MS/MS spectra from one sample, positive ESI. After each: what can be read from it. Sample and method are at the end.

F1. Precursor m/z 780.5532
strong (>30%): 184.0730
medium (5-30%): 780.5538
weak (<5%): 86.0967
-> Likely formula C44H78NO8P ([M+H]+, ion C44H79NO8P+). Class: Glycerophospholipids. tR 920 s.
Peak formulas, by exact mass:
m/z 780.5538 C44H79NO8P+ (precursor)
m/z 86.0967 C5H12N+

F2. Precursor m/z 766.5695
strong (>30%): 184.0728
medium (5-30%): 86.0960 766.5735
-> Tentative composition C44H81NO7P+. Class: Glycerophospholipids. This scan alone may not settle the call. tR 942 s.
Peak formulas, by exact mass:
m/z 766.5735 C44H81NO7P+ (precursor)
m/z 86.0960 C5H12N+

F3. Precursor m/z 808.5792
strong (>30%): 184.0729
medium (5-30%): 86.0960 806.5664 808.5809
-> Tentative composition C44H84NNaO8P+. tR 1208 s.
Peak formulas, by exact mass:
m/z 808.5809 C44H84NNaO8P+ (precursor)
m/z 86.0960 C5H12N+

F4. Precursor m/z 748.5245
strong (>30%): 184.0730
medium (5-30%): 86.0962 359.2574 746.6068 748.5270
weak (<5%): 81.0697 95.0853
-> Tentative composition C43H75NO7P+. tR 1215 s.
Peak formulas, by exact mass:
m/z 748.5270 C43H75NO7P+ (precursor)
m/z 359.2574 C23H35O3+
m/z 86.0962 C5H12N+

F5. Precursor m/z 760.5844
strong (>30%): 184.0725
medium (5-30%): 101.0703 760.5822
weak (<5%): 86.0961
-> Likely formula C42H82NO8P ([M+H]+, ion C42H83NO8P+). Class: Glycerophospholipids. This scan alone may not settle the call. tR 1344 s.

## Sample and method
Organism: Mus musculus
Acquired on: impact II
Preparation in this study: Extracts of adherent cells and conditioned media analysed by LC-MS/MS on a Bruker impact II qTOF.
Run details: treatment: unexposed control; material: cells; time: 3 h post exposure; strain: LA-4
Data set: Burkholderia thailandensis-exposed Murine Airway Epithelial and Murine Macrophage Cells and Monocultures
